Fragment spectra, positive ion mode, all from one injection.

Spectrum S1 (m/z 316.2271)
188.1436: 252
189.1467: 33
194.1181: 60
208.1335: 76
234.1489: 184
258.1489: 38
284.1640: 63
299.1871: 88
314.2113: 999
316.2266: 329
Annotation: Likely formula C20H29NO2 ([M+H]+, ion C20H30NO2+). Elutes at 277 s.

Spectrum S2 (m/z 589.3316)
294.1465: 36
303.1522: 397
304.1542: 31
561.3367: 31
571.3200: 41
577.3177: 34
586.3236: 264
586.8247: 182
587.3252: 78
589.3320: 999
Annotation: Ion formula probably C27H46N6NaO7+. Elutes at 283 s.

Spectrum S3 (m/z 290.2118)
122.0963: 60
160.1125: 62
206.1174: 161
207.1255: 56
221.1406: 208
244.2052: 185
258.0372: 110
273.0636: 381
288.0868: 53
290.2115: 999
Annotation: Ion formula probably C18H28NO2+. Elutes at 287 s.

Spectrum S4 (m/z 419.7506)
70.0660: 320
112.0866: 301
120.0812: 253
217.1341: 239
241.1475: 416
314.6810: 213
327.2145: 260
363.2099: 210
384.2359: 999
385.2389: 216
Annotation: By mass alone: 120.0812 C8H10N+, 112.0866 C5H10N3+. No confident formula. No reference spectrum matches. Elutes at 288 s.

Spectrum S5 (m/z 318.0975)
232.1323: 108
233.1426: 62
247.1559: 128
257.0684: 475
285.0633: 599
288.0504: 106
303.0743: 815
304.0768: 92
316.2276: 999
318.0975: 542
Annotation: Likely formula C16H15NO6 ([M+H]+, ion C16H16NO6+). Class: Quinolines and derivatives. Confidence 0.95. Elutes at 288 s.
Fragment ions: m/z 257.0684 C14H11NO4+•; m/z 285.0633 C15H11NO5+•; m/z 288.0504 C14H10NO6+ (loss of C2H6); m/z 303.0743 C15H13NO6+•; m/z 318.0975 precursor

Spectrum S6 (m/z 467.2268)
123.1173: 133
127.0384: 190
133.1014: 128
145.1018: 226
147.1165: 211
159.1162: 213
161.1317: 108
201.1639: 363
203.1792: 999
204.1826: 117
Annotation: Ion formula probably C24H35O9+. Confidence 0.79. Elutes at 292 s.
Fragment ions: m/z 123.1173 C9H15+; m/z 127.0384 C6H7O3+; m/z 133.1014 C10H13+; m/z 145.1018 C11H13+; m/z 147.1165 C11H15+; m/z 159.1162 C12H15+; m/z 161.1317 C12H17+; m/z 201.1639 C15H21+; m/z 203.1792 C15H23+

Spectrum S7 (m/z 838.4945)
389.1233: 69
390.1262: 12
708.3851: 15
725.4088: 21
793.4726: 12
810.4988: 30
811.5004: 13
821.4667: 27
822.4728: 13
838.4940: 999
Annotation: Mass differences fit NH3 to 821.4667, CO to 810.4988, CH3NO to 793.4726. No confident formula. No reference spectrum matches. Elutes at 292 s.

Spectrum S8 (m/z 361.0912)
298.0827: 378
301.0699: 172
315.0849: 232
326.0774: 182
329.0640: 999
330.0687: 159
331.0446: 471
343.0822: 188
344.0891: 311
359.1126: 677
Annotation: Likely formula C18H16O8 ([M+H]+, ion C18H17O8+). Elutes at 303 s.

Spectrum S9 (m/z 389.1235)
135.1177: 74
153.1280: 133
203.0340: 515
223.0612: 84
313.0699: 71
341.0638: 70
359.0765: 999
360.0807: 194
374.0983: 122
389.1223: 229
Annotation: Likely 5-Demethylnobiletin, COc1ccc(-c2cc(=O)c3c(O)c(OC)c(OC)c(OC)c3o2)cc1OC or a close isomer (C20H20O8, [M+H]+). Confidence 0.76. Elutes at 319 s.
Structure candidates for C20H20O8 [M+H]+, most likely first: 5-Demethylnobiletin, COc1ccc(-c2cc(=O)c3c(O)c(OC)c(OC)c(OC)c3o2)cc1OC: 0.06; UNII-8YB4C23QVN, COc1ccc(-c2cc(=O)c3c(OC)c(OC)c(O)c(OC)c3o2)cc1OC: 0.04; not listed: 0.90
Fragment ions: m/z 135.1177 C10H15+; m/z 203.0340 C11H7O4+; m/z 313.0699 C17H13O6+ (loss of C3H8O2); m/z 359.0765 C18H15O8+ (loss of C2H6); m/z 374.0983 C19H18O8+•; m/z 389.1223 precursor

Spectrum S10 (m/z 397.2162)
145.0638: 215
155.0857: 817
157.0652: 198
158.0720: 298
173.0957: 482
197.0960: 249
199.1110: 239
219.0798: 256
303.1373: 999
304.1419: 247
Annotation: By mass alone: 155.0857 C12H11+. No confident formula. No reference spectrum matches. Elutes at 320 s.

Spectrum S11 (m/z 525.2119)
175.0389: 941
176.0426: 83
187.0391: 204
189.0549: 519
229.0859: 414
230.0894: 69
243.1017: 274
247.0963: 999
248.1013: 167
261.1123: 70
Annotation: Likely formula C29H32O9 ([M+H]+, ion C29H33O9+). Class: Coumarins and derivatives. Confidence 0.89. Elutes at 328 s.
Structure candidates for C29H32O9 [M+H]+, most likely first: COc1ccc2ccc(=O)oc2c1CC(OC(Cc1c(O)ccc2ccc(=O)oc12)C(C)(C)O)C(C)(C)O (in silico): 0.16; not listed: 0.84
Fragment ions: m/z 175.0389 C10H7O3+; m/z 187.0391 C11H7O3+; m/z 189.0549 C11H9O3+; m/z 229.0859 C14H13O3+; m/z 243.1017 C15H15O3+; m/z 247.0963 C14H15O4+; m/z 261.1123 C15H17O4+

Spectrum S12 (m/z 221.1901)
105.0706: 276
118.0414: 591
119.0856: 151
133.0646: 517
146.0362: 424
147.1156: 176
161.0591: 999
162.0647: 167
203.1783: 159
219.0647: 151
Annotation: Likely formula C15H24O ([M+H]+, ion C15H25O+). Some main peaks are unassigned, so the spectrum may be mixed. Elutes at 338 s.

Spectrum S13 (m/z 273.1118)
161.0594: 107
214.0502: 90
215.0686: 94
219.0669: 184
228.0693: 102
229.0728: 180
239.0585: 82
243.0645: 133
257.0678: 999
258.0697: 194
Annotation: The ion is C16H17O4+. This ion alone may not settle the call. Elutes at 340 s.

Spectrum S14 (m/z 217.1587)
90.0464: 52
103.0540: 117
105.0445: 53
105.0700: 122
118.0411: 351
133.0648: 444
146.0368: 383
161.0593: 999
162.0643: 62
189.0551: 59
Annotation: Ion formula probably C15H21O+. Some main peaks are unassigned, so the spectrum may be mixed. Elutes at 343 s.

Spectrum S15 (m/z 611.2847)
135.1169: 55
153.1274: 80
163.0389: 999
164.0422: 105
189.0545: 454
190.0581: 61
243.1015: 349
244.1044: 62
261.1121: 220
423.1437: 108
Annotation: Likely formula C34H42O10 ([M+H]+, ion C34H43O10+). Confidence 0.72. Elutes at 347 s.
Fragment ions: m/z 135.1169 C10H15+; m/z 153.1274 C10H17O+; m/z 163.0389 C9H7O3+; m/z 189.0545 C11H9O3+; m/z 243.1015 C15H15O3+; m/z 261.1121 C15H17O4+; m/z 423.1437 C24H23O7+

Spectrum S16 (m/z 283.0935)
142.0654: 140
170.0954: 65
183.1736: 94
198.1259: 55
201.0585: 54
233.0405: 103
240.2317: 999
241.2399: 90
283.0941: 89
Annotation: The ion is C15H16NaO4+. This ion alone may not settle the call. Some main peaks are unassigned, so the spectrum may be mixed. Elutes at 349 s.

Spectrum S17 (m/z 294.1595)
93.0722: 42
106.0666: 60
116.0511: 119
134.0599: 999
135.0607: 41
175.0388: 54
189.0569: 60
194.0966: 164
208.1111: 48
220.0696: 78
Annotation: Ranked ion formulas (unconfirmed): C18H20N3O+, score 0.12. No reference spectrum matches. Elutes at 350 s.

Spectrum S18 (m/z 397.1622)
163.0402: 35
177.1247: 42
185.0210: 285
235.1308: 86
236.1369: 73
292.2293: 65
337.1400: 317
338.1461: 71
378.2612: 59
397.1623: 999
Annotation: Likely formula C21H26O6 ([M+Na]+, ion C21H26NaO6+). Class: Coumarins and derivatives. This ion alone may not settle the call. Confidence 0.90. Elutes at 352 s.
Fragment ions: m/z 177.1247 C10H18NaO+; m/z 185.0210 C9H6NaO3+; m/z 235.1308 C12H20NaO3+; m/z 337.1400 C19H22NaO4+ (loss of C2H4O2); m/z 397.1623 precursor

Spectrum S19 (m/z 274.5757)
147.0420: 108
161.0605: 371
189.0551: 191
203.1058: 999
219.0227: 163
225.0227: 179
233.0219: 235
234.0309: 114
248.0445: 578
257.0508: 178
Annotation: No confident formula. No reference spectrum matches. Elutes at 356 s.

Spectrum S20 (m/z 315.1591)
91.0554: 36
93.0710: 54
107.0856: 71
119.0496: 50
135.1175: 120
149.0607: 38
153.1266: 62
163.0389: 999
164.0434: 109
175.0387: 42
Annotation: Likely formula C19H22O4 ([M+H]+, ion C19H23O4+). Confidence 0.72. Elutes at 357 s.
Structure candidates, most likely first: CC(=CCOc1ccc2ccc(=O)oc2c1)CCC1OC1(C)C as [M+H]+: 0.12; Marmin, CC(=CCOc1ccc2ccc(=O)oc2c1)CCC(O)C(C)(C)O as [M+H-H2O]+: 0.12; C=C(C)C(O)CCC(C)=CCOc1ccc2ccc(=O)oc2c1 as [M+H]+: 0.06; 7-(8-hydroxy-3,7-dimethylocta-2,6-dienoxy)chromen-2-one, CC(=CCCC(C)=CCOc1ccc2ccc(=O)oc2c1)CO as [M+H]+: 0.03; not listed: 0.67
Fragment ions: m/z 107.0856 C8H11+; m/z 119.0496 C8H7O+; m/z 135.1175 C10H15+; m/z 153.1266 C10H17O+; m/z 163.0389 C9H7O3+; m/z 175.0387 C10H7O3+

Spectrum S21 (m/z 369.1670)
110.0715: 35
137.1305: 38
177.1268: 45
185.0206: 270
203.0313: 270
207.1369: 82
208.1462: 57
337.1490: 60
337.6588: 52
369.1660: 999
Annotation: Likely formula C20H26O5 ([M+Na]+, ion C20H26NaO5+). Confidence 0.85. Elutes at 358 s.
Structure candidates for C20H26O5 [M+Na]+, most likely first: COC(C)(C)C(O)CCC(C)=CCOc1ccc2ccc(=O)oc2c1: 0.54; not listed: 0.46
Fragment ions: m/z 177.1268 C12H17O+; m/z 185.0206 C9H6NaO3+; m/z 203.0313 C9H8NaO4+; m/z 207.1369 C13H19O2+; m/z 208.1462 C13H20O2+•; m/z 369.1660 precursor

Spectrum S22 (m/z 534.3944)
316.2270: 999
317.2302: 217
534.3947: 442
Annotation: Ranked ion formulas (unconfirmed): C35H52NO3+, score 0.42. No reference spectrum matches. Elutes at 369 s.

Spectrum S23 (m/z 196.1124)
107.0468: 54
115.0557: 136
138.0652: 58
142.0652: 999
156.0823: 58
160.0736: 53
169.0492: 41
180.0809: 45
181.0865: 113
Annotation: Ion formula probably C14H14N+. The call may need more than this one scan. Confidence 0.68. Elutes at 370 s.
Fragment ions: m/z 142.0652 C10H8N+ (loss of C4H6); m/z 180.0809 C13H10N+ (loss of CH4)

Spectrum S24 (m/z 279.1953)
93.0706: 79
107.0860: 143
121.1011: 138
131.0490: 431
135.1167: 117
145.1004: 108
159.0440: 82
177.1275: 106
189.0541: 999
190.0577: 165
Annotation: Ion formula probably C17H27O3+. The call may need more than this one scan. Some main peaks are unassigned, so the spectrum may be mixed. Elutes at 371 s.

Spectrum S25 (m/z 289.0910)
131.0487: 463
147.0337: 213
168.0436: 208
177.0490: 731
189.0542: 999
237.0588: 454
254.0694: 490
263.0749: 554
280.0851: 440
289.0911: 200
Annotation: No confident formula. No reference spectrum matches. Elutes at 375 s.

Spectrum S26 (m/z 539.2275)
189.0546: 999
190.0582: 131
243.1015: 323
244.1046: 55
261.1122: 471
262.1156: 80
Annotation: Ion formula probably C30H35O9+. Confidence 0.59. Elutes at 376 s.
Structure candidates for C30H34O9 [M+H]+, most likely first: COc1ccc2ccc(=O)oc2c1CC(OC(Cc1c(OC)ccc2ccc(=O)oc12)C(C)(C)O)C(C)(C)O (in silico): 0.11; COc1ccc2c(c1CC(O)C(C)(C)O)OC1(C=C2)OC(Cc2c(OC)ccc3ccc(=O)oc23)C(C)(C)O1: 0.06; not listed: 0.83
Fragment ions: m/z 189.0546 C11H9O3+; m/z 243.1015 C15H15O3+; m/z 261.1122 C15H17O4+

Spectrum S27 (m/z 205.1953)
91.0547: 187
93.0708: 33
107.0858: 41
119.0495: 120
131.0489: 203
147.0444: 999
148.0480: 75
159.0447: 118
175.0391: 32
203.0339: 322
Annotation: Ion formula probably C15H25+. Some main peaks are unassigned, so the spectrum may be mixed. Elutes at 386 s.

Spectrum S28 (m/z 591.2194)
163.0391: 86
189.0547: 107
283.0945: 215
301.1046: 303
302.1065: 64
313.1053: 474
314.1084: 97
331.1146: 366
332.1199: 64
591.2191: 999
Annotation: Likely formula C31H36O10 ([M+Na]+, ion C31H36NaO10+). Confidence 0.85. Elutes at 390 s.
Fragment ions: m/z 163.0391 C9H7O3+; m/z 189.0547 C11H9O3+; m/z 283.0945 C15H16NaO4+; m/z 301.1046 C15H18NaO5+; m/z 313.1053 C16H18NaO5+; m/z 331.1146 C16H20NaO6+; m/z 591.2191 precursor

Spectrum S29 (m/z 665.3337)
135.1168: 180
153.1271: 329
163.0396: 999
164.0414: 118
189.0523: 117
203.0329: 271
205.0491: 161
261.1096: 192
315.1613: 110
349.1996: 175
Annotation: By mass alone: 153.1271 C10H17O+, 135.1168 C10H15+. No confident formula. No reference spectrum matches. Elutes at 393 s.

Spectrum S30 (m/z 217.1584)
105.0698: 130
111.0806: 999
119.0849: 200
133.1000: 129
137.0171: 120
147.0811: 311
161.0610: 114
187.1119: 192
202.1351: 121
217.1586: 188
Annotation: Likely formula C15H20O ([M+H]+, ion C15H21O+). Confidence 0.89. Elutes at 394 s.
Structure candidates for C15H20O [M+H]+, most likely first: CC1=C2C=C(C(C)C)C=CC2(C)CCC1=O (in silico): 0.11; CC(C)=C1C=CC2=CC(=O)CC(C)C2(C)C1: 0.03; not listed: 0.86
Fragment ions: m/z 105.0698 C8H9+; m/z 111.0806 C7H11O+; m/z 119.0849 C9H11+ (loss of C6H10O); m/z 147.0811 C10H11O+ (loss of C5H10); m/z 187.1119 C13H15O+ (loss of C2H6); m/z 202.1351 C14H18O+•; m/z 217.1586 precursor

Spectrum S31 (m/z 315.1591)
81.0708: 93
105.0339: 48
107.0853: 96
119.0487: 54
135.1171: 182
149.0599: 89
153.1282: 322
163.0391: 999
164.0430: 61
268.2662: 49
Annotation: Likely formula C19H22O4 ([M+H]+, ion C19H23O4+). Confidence 0.88. Elutes at 394 s.
Fragment ions: m/z 81.0708 C6H9+; m/z 105.0339 C7H5O+; m/z 107.0853 C8H11+; m/z 119.0487 C8H7O+; m/z 135.1171 C10H15+; m/z 149.0599 C9H9O2+; m/z 153.1282 C10H17O+; m/z 163.0391 C9H7O3+

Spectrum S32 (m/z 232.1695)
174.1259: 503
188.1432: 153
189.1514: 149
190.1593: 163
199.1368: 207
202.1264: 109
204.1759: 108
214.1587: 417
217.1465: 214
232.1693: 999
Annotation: Ion formula probably C15H22NO+. The call may need more than this one scan. Confidence 0.83. Elutes at 397 s.
Fragment ions: m/z 188.1432 C13H18N+ (loss of C2H4O); m/z 189.1514 C13H19N+•; m/z 190.1593 C13H20N+ (loss of C2H2O); m/z 214.1587 C15H20N+ (loss of H2O); m/z 217.1465 C14H19NO+•; m/z 232.1693 precursor

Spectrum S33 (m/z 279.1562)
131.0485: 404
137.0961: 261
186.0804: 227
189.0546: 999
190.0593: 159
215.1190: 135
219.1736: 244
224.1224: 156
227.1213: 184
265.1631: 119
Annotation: By mass alone: 137.0961 C9H13O+. No confident formula. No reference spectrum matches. Elutes at 399 s.

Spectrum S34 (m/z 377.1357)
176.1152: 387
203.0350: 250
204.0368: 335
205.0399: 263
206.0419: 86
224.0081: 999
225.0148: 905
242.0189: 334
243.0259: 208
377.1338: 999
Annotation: No confident formula. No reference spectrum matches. Elutes at 404 s.

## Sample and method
Source given for the study: food metagenome
MS platform: maXis
Sample: extract: ethanol-water (19:1); material: Orange_peel; food category: food_source_plant; method: C18 reverse phase UHPLC, ESI positive, Bruker maXis impact HD; setting: solid material, frozen
Data set: GFOP - Food - Beverage - Data set 1
Repository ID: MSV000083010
